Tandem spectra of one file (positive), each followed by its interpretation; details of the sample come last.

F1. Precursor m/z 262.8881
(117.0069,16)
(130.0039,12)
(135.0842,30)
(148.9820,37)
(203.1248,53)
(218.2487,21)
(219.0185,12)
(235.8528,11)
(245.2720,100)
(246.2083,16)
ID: Likely inorganic or metal-containing ion. A better scan would help confirm this. Observed at 0.6 min.

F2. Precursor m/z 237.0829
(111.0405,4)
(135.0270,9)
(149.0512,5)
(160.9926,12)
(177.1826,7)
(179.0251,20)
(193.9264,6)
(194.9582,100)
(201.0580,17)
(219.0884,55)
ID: Likely calcium adduct ion: CaC8H21O3S+. A better scan would help confirm this. Observed at 0.7 min.

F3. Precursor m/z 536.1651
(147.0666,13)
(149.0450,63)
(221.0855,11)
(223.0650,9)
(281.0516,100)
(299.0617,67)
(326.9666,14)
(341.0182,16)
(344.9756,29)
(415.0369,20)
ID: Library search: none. No formula scored well. By mass alone: 149.0450 C5H9O5+, 147.0666 C7H7N4+. Observed at 1.4 min.

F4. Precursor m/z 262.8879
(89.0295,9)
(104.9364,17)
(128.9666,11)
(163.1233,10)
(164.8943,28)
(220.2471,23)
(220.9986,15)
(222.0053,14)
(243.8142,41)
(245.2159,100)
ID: Likely inorganic or metal-containing ion. A better scan would help confirm this. Observed at 1.6 min.

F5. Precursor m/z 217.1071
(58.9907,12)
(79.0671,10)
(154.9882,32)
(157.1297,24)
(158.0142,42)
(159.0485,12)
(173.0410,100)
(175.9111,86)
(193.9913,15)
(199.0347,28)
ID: Tentative composition C10H17O5+. A better scan would help confirm this. Much of the strong signal is not assigned to this ion. Observed at 1.6 min.

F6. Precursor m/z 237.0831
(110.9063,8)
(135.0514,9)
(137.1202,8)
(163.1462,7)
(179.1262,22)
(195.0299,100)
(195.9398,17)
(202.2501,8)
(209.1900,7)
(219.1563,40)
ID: Likely calcium adduct ion: CaC8H21O3S+. A better scan would help confirm this. Observed at 1.7 min.

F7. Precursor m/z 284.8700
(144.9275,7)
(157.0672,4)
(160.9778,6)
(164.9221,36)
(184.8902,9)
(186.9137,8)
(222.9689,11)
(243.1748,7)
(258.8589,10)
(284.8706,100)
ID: Likely inorganic or metal-containing ion. Observed at 2.1 min.

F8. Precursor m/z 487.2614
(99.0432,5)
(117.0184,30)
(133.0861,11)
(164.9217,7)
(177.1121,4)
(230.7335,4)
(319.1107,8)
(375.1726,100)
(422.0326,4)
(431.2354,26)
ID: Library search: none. No formula scored well. By mass alone: 133.0861 C6H13O3+, 117.0184 C4H5O4+. Observed at 2.7 min.

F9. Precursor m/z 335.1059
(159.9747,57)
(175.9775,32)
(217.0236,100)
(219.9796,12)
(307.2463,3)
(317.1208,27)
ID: Ion formula C16H19N2O4S+; adduct and structure open. A better scan would help confirm this. Much of the strong signal is not assigned to this ion. Observed at 2.7 min.

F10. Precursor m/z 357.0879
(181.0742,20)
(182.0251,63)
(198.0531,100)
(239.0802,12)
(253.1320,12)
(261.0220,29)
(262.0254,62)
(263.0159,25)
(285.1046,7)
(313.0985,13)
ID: [M+Na]+ of C16H18N2O4S; probably Penicillin G, CC1(C)SC2C(NC(=O)Cc3ccccc3)C(=O)N2C1C(=O)O or a near isomer. Observed at 2.7 min.
Chance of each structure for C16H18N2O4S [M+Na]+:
  Penicillin G, CC1(C)SC2C(NC(=O)Cc3ccccc3)C(=O)N2C1C(=O)O, p=86%
  not listed, p=14%

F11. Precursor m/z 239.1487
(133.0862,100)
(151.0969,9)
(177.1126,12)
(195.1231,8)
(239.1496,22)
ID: [M+H]+ of C10H22O6; best candidate, uncertain: pentaethylene glycol, OCCOCCOCCOCCOCCO. Observed at 2.9 min.
Chance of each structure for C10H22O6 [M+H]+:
  pentaethylene glycol, OCCOCCOCCOCCOCCO, p=68%
  not listed, p=32%

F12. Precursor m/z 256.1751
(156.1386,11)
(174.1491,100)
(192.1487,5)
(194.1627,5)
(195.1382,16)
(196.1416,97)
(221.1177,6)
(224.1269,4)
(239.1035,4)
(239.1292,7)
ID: Tentative composition C10H26NO6+. Another ion of the same compound would help confirm this. Observed at 3.1 min.

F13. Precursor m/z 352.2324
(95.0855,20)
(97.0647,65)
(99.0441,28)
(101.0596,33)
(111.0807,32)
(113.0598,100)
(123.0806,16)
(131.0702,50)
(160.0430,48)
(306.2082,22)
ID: C16H34NO7+; most likely C16H30O7 as [M+NH4]+. No structure assigned. Observed at 3.1 min.

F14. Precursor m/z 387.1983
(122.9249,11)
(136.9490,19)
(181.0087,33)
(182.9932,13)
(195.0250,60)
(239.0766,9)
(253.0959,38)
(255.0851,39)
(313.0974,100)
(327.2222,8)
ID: Tentative composition C17H32NaO8+. A better scan would help confirm this. Much of the strong signal is not assigned to this ion. Observed at 3.3 min.

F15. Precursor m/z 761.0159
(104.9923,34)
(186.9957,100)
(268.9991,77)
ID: Likely salt cluster ion: C18H27O18Na10+. Observed at 3.3 min.

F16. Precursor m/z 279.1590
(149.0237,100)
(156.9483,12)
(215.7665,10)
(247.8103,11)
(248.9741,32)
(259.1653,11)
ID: C16H23O4+; most likely C16H22O4 as [M+H]+. No structure assigned. Observed at 3.6 min.
Chance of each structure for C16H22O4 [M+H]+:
  Octyl hydrogen phthalate, CCCCCCCCOC(=O)c1ccccc1C(=O)O, p=15%
  Dibutyl phthalate, CCCCOC(=O)c1ccccc1C(=O)OCCCC, p=3%
  MEHP, CCCCC(CC)COC(=O)c1ccccc1C(=O)O, p=3%
  not listed, p=79%

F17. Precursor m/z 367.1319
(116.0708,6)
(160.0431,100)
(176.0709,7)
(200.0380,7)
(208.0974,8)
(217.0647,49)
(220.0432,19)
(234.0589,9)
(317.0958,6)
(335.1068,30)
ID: Likely COC(=O)C(NC(=O)Cc1ccccc1)C1NC(C(=O)O)C(C)(C)S1 (C17H22N2O5S, [M+H]+). Observed at 3.8 min.
Chance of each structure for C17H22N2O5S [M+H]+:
  COC(=O)C(NC(=O)Cc1ccccc1)C1NC(C(=O)O)C(C)(C)S1, p=72%
  not listed, p=28%

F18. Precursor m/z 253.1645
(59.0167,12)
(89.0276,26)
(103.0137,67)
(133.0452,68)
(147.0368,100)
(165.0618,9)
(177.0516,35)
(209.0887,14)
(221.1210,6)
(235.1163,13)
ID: Ion formula C11H25O6+; adduct and structure open. A better scan would help confirm this. Much of the strong signal is not assigned to this ion. Observed at 3.8 min.

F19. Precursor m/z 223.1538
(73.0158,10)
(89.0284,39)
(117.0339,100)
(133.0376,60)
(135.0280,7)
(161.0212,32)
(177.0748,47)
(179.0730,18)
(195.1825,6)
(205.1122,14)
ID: Ion formula C10H23O5+; adduct and structure open. A better scan would help confirm this. Much of the strong signal is not assigned to this ion. Observed at 3.9 min.

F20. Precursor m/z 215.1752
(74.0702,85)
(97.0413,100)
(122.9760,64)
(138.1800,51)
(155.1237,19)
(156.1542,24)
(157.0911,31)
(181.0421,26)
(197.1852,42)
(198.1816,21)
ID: Ion formula C11H23N2O2+; adduct and structure open. A better scan would help confirm this. Much of the strong signal is not assigned to this ion. Observed at 4.0 min.

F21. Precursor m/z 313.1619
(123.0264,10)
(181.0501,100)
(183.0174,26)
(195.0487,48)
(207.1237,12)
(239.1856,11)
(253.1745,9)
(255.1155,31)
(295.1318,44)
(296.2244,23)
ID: Tentative composition C14H26NaO6+. A better scan would help confirm this. Much of the strong signal is not assigned to this ion. Observed at 4.0 min.

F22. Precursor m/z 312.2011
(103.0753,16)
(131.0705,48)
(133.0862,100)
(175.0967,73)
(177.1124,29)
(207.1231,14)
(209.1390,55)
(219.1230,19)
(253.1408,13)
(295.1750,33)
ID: [M+NH4]+ of C13H26O7; best candidate, uncertain: COCCOCCOCCOCCOCCC(=O)OC. Observed at 4.1 min.
Chance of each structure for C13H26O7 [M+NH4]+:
  COCCOCCOCCOCCOCCC(=O)OC, p=54%
  COCCOCCOCCOCCOCCOCC=O, p=5%
  not listed, p=41%

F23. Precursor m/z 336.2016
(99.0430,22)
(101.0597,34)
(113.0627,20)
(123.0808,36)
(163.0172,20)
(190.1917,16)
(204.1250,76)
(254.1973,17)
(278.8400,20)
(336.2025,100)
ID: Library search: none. No formula scored well. By mass alone: 123.0808 C8H11O+, 101.0597 C5H9O2+. Observed at 4.2 min.

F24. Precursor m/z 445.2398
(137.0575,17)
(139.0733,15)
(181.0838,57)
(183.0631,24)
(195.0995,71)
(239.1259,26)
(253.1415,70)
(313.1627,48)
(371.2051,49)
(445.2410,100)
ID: Tentative composition C20H38NaO9+. Observed at 4.3 min.

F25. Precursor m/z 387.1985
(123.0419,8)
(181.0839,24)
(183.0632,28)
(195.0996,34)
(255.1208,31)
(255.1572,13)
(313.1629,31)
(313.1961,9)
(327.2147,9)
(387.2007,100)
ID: C17H32NaO8+; most likely C17H32O8 as [M+Na]+. No structure assigned. Observed at 4.3 min.

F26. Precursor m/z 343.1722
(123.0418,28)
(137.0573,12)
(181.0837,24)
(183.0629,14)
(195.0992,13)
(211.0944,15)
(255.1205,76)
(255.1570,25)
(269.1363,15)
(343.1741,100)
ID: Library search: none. Candidate ion formulas, none certain: C15H28NaO7+, score 0.25. Observed at 4.4 min.

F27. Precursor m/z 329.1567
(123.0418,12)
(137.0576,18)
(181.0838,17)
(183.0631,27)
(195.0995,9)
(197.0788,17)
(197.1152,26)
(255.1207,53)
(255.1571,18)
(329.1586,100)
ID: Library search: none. Candidate ion formulas, none certain: C14H26NaO7+, score 0.14. Precursor loses C2H2O3 to 255.1571, C5H8O4 to 197.1152. Observed at 4.4 min.

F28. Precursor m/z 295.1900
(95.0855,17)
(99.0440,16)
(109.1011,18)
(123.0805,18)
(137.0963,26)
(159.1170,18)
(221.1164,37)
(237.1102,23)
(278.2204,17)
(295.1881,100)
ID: Tentative composition C17H27O4+. A better scan would help confirm this. Observed at 4.5 min.

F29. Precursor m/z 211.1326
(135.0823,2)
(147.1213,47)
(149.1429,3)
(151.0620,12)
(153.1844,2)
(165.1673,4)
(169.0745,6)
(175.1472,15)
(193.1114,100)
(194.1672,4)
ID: Ion formula C12H19O3+; adduct and structure open. A better scan would help confirm this. Much of the strong signal is not assigned to this ion. Observed at 4.6 min.

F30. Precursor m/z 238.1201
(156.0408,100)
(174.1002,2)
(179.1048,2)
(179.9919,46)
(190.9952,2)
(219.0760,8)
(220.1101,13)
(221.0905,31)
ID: Tentative composition C11H21KNO2+. Another ion of the same compound would help confirm this. Observed at 4.6 min.

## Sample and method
Source: Homo sapiens
Instrument: LTQ Orbitrap Velos
Study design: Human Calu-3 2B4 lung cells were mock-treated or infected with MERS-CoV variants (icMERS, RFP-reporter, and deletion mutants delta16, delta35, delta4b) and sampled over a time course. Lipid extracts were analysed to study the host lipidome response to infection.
Treatment: MERS-CoV delta4b mutant infection
Method: lipidomics, positive mode
Time: 12 hours
Material: Calu-3 2B4 cells
Study: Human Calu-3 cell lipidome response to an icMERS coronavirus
